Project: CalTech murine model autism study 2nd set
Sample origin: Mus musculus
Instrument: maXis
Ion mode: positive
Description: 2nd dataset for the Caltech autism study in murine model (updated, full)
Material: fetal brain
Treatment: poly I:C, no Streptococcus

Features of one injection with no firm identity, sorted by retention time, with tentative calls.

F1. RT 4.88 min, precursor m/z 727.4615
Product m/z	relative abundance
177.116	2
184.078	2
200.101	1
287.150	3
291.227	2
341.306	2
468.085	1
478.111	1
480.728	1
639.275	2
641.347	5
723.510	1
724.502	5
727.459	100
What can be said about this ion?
Best ion formula, uncertain: C37H68NaO12+. This ion alone may not settle the call.

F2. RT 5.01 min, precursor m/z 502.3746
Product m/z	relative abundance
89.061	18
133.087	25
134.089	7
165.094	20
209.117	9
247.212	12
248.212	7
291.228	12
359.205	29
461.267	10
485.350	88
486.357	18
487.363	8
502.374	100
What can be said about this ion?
C27H52NO7+; most likely C27H48O7 as [M+NH4]+. No structure assigned. (p = 0.84).
Candidates for C27H48O7 [M+NH4]+, with the chance of each: CCCCCCC(C)(C)c1ccc(OCCOCCOCCOCCOCCOCCO)cc1: 13% | CCCCCCCCCc1ccc(OCCOCCOCCOCCOCCOCCO)cc1: 12% | something else: 75%
Peak formulas, by exact mass: 502.374 C27H52NO7+ (precursor) | 485.350 C27H49O7+ (NH3 lost) | 359.205 C18H31O7+ | 209.117 C12H17O3+

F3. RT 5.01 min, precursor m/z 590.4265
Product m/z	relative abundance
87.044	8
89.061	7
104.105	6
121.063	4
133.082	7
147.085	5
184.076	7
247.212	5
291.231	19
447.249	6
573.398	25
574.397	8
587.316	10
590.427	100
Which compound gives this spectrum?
Best ion formula, uncertain: C31H60NO9+.

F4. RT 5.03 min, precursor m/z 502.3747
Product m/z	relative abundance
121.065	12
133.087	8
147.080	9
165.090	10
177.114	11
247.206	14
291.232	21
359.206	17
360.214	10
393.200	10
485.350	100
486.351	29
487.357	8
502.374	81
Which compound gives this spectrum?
C27H52NO7+; most likely C27H48O7 as [M+NH4]+. No structure assigned. A better scan would help confirm this. (p = 0.84).
Candidates for C27H48O7 [M+NH4]+, with the chance of each: CCCCCCC(C)(C)c1ccc(OCCOCCOCCOCCOCCOCCO)cc1: 11% | CCCCCCCCCc1ccc(OCCOCCOCCOCCOCCOCCO)cc1: 10% | something else: 79%
Peak formulas, by exact mass: 502.374 C27H52NO7+ (precursor) | 485.350 C27H49O7+ (NH3 lost) | 359.206 C18H31O7+ | 247.206 C17H27O+ | 165.090 C10H13O2+ | 147.080 C10H11O+ | 121.065 C8H9O+

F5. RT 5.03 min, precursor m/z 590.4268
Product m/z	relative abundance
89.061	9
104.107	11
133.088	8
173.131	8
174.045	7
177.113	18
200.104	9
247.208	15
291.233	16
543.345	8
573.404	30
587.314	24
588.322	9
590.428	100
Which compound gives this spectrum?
Best ion formula, uncertain: C31H60NO9+. (p = 0.65).
Peak formulas, by exact mass: 590.428 C31H60NO9+ (precursor) | 573.404 C31H57O9+ (NH3 lost) | 291.233 C19H31O2+ | 247.208 C17H27O+ | 173.131 C13H17+

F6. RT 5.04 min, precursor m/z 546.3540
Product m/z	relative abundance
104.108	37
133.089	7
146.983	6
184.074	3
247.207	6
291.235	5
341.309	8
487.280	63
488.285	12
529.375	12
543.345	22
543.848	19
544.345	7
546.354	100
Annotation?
Probably LPC 18:0, C26H54NO7P, as [M+Na]+. (p = 0.83).
Peak formulas, by exact mass: 546.354 C26H54NNaO7P+ (precursor) | 487.280 C23H45NaO7P+ (C3H9N lost) | 341.309 C21H41O3+ | 291.235 C19H31O2+ | 104.108 C5H14NO+

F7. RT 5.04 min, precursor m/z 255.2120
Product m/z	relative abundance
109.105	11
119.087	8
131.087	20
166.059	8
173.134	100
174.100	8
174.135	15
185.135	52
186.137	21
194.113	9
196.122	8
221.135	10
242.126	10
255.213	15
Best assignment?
The ion is C19H27+. A better scan would help confirm this. (p = 0.97).
Candidates, with the chance of each: 18-Norabieta-8,11,13-trien-4-ol, CC(C)c1ccc2c(c1)CCC1C(C)(O)CCCC21C as [M+H-H2O]+: 28% | CC1=CCCC2(C)c3ccc(C(C)C)cc3CCC12 as [M+H]+ (in silico): 5% | CC1=CCC2(C)c3ccc(C(C)C)cc3CCC2C1 as [M+H]+: 3% | something else: 64%
Peak formulas, by exact mass: 255.213 C19H27+ (precursor) | 185.135 C14H17+ (C5H10 lost) | 173.134 C13H17+ (C6H10 lost) | 131.087 C10H11+ | 119.087 C9H11+

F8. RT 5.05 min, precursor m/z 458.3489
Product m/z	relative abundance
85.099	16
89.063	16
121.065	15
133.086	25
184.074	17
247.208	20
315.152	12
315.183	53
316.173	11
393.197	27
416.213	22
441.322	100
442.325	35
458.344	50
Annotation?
C25H48NO6+; most likely C25H44O6 as [M+NH4]+. No structure assigned. Class: Benzene and substituted derivatives. A better scan would help confirm this. (p = 0.92).
Candidates for C25H44O6 [M+NH4]+, with the chance of each: CCCCCCC(C)(C)c1ccc(OCCOCCOCCOCCOCCO)cc1: 45% | CCCCCCCCCc1ccc(OCCOCCOCCOCCOCCO)cc1: 5% | CCC(C)CCC(CC)c1ccc(OCCOCCOCCOCCOCCO)cc1: 3% | CCCCCC(C)(CC)c1ccc(OCCOCCOCCOCCOCCO)cc1: 3% | something else: 44%
Peak formulas, by exact mass: 441.322 C25H45O6+ (NH3 lost) | 315.183 C16H27O6+ | 247.208 C17H27O+ | 121.065 C8H9O+

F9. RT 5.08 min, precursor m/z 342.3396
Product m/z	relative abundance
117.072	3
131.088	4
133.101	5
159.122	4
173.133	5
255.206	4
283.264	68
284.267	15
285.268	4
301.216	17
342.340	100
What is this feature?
Best ion formula, uncertain: C21H44NO2+. A better scan would help confirm this. (p = 0.76).
Peak formulas, by exact mass: 342.340 C21H44NO2+ (precursor) | 283.264 C18H35O2+ (C3H9N lost) | 133.101 C10H13+

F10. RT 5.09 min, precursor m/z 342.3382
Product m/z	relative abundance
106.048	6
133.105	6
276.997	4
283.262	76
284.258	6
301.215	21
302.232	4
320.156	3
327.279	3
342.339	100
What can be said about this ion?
Best ion formula, uncertain: C21H44NO2+. (p = 0.62).
Peak formulas, by exact mass: 342.339 C21H44NO2+ (precursor) | 284.258 C17H34NO2+ (C4H10 lost) | 283.262 C18H35O2+ (C3H9N lost)

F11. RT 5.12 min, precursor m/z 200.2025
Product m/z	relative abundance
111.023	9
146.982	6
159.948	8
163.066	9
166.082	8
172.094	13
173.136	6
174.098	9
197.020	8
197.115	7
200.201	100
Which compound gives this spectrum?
Best ion formula, uncertain: C12H26NO+. A better scan would help confirm this.

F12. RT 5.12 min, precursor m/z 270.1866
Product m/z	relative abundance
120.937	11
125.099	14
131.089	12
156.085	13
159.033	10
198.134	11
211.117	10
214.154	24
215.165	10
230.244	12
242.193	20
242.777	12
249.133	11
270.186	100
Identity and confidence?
Best ion formula, uncertain: C18H24NO+. A better scan would help confirm this. Much of the strong signal is not assigned to this ion.

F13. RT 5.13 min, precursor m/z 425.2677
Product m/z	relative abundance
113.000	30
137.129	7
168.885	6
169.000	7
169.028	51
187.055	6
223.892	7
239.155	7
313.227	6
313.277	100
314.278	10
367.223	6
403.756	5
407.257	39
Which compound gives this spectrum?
Tentatively CCCCCCCCCCCCCCCC(=O)OCC(O)COP(=O)(O)OC or a related isomer (C20H41O7P, [M+H]+). Class: Glycerophospholipids. (p = 0.52).
Candidates for C20H41O7P [M+H]+, with the chance of each: CCCCCCCCCCCCCCCC(=O)OCC(O)COP(=O)(O)OC: 42% | CCCCCCCCCCCCCCCC(=O)OC(CO)COP(=O)(O)OC (in silico): 4% | something else: 54%
Peak formulas, by exact mass: 407.257 C20H40O6P+ (H2O lost) | 367.223 C17H36O6P+ (C3H6O lost) | 313.277 C19H37O3+ | 113.000 CH6O4P+

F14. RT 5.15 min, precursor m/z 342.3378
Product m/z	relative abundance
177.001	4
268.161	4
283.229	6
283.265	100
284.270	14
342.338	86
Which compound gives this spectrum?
Best ion formula, uncertain: C21H44NO2+. A better scan would help confirm this. (p = 0.80).
Peak formulas, by exact mass: 342.338 C21H44NO2+ (precursor) | 283.265 C18H35O2+ (C3H9N lost)

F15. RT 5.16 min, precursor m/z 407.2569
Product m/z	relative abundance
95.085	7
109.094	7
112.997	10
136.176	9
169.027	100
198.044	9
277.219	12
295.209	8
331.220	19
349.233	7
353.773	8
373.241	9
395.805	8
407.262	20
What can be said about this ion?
Best ion formula, uncertain: C20H40O6P+. This ion alone may not settle the call. (p = 0.73).
Peak formulas, by exact mass: 407.262 C20H40O6P+ (precursor) | 277.219 C18H29O2+ | 95.085 C7H11+

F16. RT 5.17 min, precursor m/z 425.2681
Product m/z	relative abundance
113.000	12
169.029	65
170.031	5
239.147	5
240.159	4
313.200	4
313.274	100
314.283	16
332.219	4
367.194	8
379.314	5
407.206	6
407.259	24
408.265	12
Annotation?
Tentatively CCCCCCCCCCCCCCCC(=O)OCC(O)COP(=O)(O)OC or a related isomer (C20H41O7P, [M+H]+). (p = 0.52).
Candidates for C20H41O7P [M+H]+, with the chance of each: CCCCCCCCCCCCCCCC(=O)OCC(O)COP(=O)(O)OC: 42% | CCCCCCCCCCCCCCCC(=O)OC(CO)COP(=O)(O)OC (in silico): 4% | something else: 54%
Peak formulas, by exact mass: 407.259 C20H40O6P+ (H2O lost) | 367.194 C16H32O7P+ (C4H10 lost) | 313.274 C19H37O3+ | 113.000 CH6O4P+

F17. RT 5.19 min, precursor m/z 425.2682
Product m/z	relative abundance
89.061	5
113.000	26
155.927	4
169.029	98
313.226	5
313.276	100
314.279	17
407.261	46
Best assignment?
Tentatively CCCCCCCCCCCCCCCC(=O)OCC(O)COP(=O)(O)OC or a related isomer (C20H41O7P, [M+H]+). Class: Glycerophospholipids. (p = 0.52).
Candidates for C20H41O7P [M+H]+, with the chance of each: CCCCCCCCCCCCCCCC(=O)OCC(O)COP(=O)(O)OC: 43% | CCCCCCCCCCCCCCCC(=O)OC(CO)COP(=O)(O)OC (in silico): 4% | something else: 53%
Peak formulas, by exact mass: 407.261 C20H40O6P+ (H2O lost) | 313.276 C19H37O3+ | 113.000 CH6O4P+ | 89.061 C4H9O2+

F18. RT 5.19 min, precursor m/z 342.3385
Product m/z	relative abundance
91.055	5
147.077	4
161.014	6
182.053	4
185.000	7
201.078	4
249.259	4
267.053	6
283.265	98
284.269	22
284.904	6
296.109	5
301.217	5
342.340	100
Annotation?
Best ion formula, uncertain: C21H44NO2+. (p = 0.57).
Candidates for C21H44NO2 [M]+, with the chance of each: hexadecanoylcholine, CCCCCCCCCCCCCCCC(=O)OCC[N+](C)(C)C: 21% | something else: 79%
Peak formulas, by exact mass: 342.340 C21H44NO2+ (precursor) | 283.265 C18H35O2+ (C3H9N lost) | 249.259 C18H33+ (C3H11NO2 lost) | 91.055 C7H7+

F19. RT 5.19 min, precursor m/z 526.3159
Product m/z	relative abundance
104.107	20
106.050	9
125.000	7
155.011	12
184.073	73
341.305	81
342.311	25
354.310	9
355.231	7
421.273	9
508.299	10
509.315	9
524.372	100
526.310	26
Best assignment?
The ion is C24H49NO9P+. Class: Glycerophospholipids. (p = 1.00).
Peak formulas, by exact mass: 421.273 C21H42O6P+ | 341.305 C21H41O3+ | 184.073 C5H15NO4P+ | 155.011 C3H8O5P+ | 125.000 C2H6O4P+ | 106.050 C3H8NO3+ | 104.107 C5H14NO+

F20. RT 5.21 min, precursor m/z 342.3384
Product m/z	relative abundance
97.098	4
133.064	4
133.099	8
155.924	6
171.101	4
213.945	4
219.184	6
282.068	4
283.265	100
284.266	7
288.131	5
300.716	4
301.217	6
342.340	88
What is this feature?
Best ion formula, uncertain: C21H44NO2+. (p = 0.68).
Peak formulas, by exact mass: 342.340 C21H44NO2+ (precursor) | 283.265 C18H35O2+ (C3H9N lost)

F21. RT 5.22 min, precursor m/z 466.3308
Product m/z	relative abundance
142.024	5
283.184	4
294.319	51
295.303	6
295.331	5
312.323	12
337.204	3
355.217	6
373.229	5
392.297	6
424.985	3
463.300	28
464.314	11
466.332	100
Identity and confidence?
Tentatively the lipid LPE O-18:1 (C23H48NO6P, [M+H]+). (p = 0.58).
Peak formulas, by exact mass: 466.332 C23H49NO6P+ (precursor) | 392.297 C20H43NO4P+ (C3H6O2 lost) | 295.303 C20H39O+ | 294.319 C20H40N+

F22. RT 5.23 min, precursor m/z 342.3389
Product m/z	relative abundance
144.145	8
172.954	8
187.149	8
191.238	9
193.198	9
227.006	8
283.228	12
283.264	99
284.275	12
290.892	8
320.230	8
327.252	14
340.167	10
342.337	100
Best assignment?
Best ion formula, uncertain: C21H44NO2+. (p = 0.59).
Peak formulas, by exact mass: 342.337 C21H44NO2+ (precursor) | 283.264 C18H35O2+ (C3H9N lost)

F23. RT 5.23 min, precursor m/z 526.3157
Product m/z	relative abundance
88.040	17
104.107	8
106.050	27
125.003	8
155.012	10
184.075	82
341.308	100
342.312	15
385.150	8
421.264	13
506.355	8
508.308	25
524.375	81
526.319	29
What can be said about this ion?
Probably LPS 18:0, C24H48NO9P, as [M+H]+. (p = 0.86).
Peak formulas, by exact mass: 526.319 C24H49NO9P+ (precursor) | 508.308 C24H47NO8P+ (H2O lost) | 421.264 C24H37O6+ | 341.308 C21H41O3+ | 106.050 C3H8NO3+ | 104.107 C5H14NO+ | 88.040 C3H6NO2+

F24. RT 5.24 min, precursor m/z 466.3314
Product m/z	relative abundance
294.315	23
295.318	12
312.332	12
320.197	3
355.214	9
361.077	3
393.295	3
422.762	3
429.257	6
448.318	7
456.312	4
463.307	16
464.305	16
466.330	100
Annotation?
Best ion formula, uncertain: C23H49NO6P+.

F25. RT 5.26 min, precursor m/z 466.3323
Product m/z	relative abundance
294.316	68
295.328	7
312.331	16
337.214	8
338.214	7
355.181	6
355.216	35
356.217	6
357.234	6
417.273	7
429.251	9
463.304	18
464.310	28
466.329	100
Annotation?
Tentatively the lipid LPE O-18:1 (C23H48NO6P, [M+H]+). A better scan would help confirm this. (p = 0.68).
Peak formulas, by exact mass: 466.329 C23H49NO6P+ (precursor) | 338.214 C15H33NO5P+ | 337.214 C16H34O5P+ | 312.331 C20H42NO+ | 294.316 C20H40N+

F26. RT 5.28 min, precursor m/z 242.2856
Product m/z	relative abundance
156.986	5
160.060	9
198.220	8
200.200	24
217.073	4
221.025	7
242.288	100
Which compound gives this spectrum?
Best ion formula, uncertain: C16H36N+.

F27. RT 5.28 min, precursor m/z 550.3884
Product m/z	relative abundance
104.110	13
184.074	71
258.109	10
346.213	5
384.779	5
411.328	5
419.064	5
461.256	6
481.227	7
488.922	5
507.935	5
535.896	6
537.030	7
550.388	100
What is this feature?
C28H57NO7P+; most likely C28H56NO7P as [M+H]+. No structure assigned. Class: Glycerophospholipids. (p = 0.80).
Peak formulas, by exact mass: 550.388 C28H57NO7P+ (precursor) | 346.213 C17H33NO4P+ | 258.109 C8H21NO6P+ | 184.074 C5H15NO4P+

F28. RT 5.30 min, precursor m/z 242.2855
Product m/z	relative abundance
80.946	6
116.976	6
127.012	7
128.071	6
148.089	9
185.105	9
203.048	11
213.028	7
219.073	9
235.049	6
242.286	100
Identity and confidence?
Best ion formula, uncertain: C16H36N+.

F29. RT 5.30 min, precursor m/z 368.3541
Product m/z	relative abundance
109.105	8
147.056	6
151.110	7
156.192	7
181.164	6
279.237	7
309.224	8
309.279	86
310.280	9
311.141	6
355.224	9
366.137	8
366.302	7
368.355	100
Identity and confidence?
Best ion formula, uncertain: C23H46NO2+. (p = 0.58).
Peak formulas, by exact mass: 368.355 C23H46NO2+ (precursor) | 309.279 C20H37O2+ (C3H9N lost)
